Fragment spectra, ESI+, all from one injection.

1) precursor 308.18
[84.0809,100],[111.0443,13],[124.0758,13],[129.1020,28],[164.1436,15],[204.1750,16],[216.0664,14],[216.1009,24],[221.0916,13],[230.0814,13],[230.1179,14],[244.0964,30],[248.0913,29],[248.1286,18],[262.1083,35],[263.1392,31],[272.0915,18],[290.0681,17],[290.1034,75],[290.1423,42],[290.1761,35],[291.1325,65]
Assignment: Low-mass fragments fit 164.1436 C11H18N+, 124.0758 C7H10NO+, 84.0809 C5H10N+. Commonly read as 84.0809 (lysine or pipecolate immonium), though other structures fit. Elutes at 2.5 min.

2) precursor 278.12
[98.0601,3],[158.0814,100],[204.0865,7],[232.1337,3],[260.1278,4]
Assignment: Not annotated. Elutes at 2.5 min.

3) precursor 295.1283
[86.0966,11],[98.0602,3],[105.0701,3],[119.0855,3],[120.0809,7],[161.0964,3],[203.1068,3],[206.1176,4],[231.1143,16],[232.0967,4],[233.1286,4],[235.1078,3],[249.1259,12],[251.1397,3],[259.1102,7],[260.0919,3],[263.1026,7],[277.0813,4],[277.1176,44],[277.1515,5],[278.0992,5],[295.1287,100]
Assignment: Low-mass fragments fit 120.0809 C8H10N+, 119.0855 C9H11+, 105.0701 C8H9+, 98.0602 C5H8NO+, 86.0966 C5H12N+. Commonly read as 120.0809 (phenylalanine immonium), 86.0966 (leucine or isoleucine immonium), though other structures fit. Elutes at 2.5 min.

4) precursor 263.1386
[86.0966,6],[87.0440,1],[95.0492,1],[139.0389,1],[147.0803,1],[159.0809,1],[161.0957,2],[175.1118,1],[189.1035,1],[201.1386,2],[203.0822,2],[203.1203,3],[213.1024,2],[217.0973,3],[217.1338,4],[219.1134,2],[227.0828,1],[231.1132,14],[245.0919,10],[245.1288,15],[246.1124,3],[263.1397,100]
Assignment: Low-mass fragments fit 95.0492 C6H7O+, 87.0440 C4H7O2+, 86.0966 C5H12N+. Commonly read as 86.0966 (leucine or isoleucine immonium), though other structures fit. Elutes at 2.5 min.

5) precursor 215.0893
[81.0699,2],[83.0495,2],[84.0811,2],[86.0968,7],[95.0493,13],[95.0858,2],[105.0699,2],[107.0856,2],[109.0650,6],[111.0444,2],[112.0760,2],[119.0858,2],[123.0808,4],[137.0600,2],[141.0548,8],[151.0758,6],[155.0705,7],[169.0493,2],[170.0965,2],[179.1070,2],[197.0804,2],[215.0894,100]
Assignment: Low-mass fragments fit 141.0548 C7H9O3+, 112.0760 C6H10NO+, 105.0699 C8H9+, 84.0811 C5H10N+. Elutes at 2.6 min.

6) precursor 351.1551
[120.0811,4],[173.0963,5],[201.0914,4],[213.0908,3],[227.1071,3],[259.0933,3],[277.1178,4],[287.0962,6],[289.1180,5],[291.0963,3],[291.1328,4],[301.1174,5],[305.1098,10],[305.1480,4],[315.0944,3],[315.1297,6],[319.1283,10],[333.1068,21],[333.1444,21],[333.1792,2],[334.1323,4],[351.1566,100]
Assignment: Low-mass fragments fit 120.0811 C8H10N+. Commonly read as 120.0811 (phenylalanine immonium), though other structures fit. Elutes at 2.6 min.

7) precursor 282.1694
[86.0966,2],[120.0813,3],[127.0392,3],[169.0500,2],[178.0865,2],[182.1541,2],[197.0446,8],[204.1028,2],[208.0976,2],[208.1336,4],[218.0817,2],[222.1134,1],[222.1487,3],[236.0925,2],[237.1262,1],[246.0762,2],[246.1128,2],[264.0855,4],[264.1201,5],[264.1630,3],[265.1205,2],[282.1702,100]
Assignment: Low-mass fragments fit 127.0392 C6H7O3+, 120.0813 C8H10N+, 86.0966 C5H12N+. Commonly read as 120.0813 (phenylalanine immonium), 86.0966 (leucine or isoleucine immonium), though other structures fit. Elutes at 2.6 min.

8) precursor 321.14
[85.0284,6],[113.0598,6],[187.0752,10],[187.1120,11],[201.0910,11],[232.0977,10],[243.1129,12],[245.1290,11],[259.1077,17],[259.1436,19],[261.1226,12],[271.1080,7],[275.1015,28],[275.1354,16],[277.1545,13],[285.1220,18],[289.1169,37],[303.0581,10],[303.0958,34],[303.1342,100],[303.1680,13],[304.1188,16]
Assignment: Reads as calcium adduct ion (CaC11H27N3O3S+). (p = 0.54). Elutes at 2.6 min.

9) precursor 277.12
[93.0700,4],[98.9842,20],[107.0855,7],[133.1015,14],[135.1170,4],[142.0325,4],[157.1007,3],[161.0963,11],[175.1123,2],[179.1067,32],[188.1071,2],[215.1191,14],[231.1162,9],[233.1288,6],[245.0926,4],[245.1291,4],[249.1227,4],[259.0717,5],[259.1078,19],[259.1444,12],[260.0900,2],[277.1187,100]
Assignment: Low-mass fragments fit 135.1170 C10H15+, 133.1015 C10H13+, 107.0855 C8H11+, 93.0700 C7H9+. Elutes at 2.7 min.

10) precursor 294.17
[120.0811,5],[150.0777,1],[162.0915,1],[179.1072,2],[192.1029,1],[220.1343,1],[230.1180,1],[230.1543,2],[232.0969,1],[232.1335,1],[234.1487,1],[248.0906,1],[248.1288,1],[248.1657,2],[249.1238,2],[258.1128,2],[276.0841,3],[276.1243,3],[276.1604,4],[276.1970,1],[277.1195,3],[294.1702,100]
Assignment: Low-mass fragments fit 120.0811 C8H10N+. Commonly read as 120.0811 (phenylalanine immonium), though other structures fit. Elutes at 2.7 min.

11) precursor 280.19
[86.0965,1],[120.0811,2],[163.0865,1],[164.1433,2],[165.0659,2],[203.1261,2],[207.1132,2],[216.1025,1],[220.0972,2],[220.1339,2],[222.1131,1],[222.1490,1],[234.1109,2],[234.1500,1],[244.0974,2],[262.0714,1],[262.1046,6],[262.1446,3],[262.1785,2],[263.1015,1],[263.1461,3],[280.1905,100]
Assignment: Low-mass fragments fit 164.1433 C11H18N+, 120.0811 C8H10N+, 86.0965 C5H12N+. Commonly read as 120.0811 (phenylalanine immonium), 86.0965 (leucine or isoleucine immonium), though other structures fit. Elutes at 2.7 min.

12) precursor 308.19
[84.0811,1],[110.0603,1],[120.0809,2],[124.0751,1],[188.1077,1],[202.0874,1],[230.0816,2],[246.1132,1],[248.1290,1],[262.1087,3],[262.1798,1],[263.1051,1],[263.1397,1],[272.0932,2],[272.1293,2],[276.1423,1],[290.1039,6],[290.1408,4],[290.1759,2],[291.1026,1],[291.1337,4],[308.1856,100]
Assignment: Low-mass fragments fit 120.0809 C8H10N+, 84.0811 C5H10N+. Commonly read as 120.0809 (phenylalanine immonium), though other structures fit. Elutes at 2.7 min.

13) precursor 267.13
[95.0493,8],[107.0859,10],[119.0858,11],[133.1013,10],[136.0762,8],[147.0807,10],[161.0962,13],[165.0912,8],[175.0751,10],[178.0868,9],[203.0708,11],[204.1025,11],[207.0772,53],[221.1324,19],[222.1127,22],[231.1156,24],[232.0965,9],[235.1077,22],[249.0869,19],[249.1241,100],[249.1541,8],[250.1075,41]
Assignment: Low-mass fragments fit 107.0859 C8H11+, 95.0493 C6H7O+. Elutes at 2.7 min.

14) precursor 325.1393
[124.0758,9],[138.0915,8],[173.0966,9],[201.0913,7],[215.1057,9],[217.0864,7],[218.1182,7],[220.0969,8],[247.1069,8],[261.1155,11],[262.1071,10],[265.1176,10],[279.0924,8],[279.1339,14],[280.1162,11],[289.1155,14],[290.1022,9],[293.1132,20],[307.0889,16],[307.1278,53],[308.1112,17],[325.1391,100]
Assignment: Low-mass fragments fit 138.0915 C8H12NO+, 124.0758 C7H10NO+. Elutes at 2.7 min.

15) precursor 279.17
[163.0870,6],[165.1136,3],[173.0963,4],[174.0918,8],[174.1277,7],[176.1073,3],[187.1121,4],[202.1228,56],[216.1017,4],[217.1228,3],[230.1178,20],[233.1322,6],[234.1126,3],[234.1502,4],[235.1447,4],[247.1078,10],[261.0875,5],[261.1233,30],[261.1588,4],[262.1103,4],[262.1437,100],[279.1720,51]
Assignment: Low-mass fragments fit 174.1277 C12H16N+. Elutes at 2.7 min.

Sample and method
Source given for the study: environmental samples
Mass spectrometer: Q Exactive
Material: seawater dissolved organic matter
Method: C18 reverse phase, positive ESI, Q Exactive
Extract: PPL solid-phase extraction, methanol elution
Latitude and longitude as deposited: 34.85 N, 121.43 W
Data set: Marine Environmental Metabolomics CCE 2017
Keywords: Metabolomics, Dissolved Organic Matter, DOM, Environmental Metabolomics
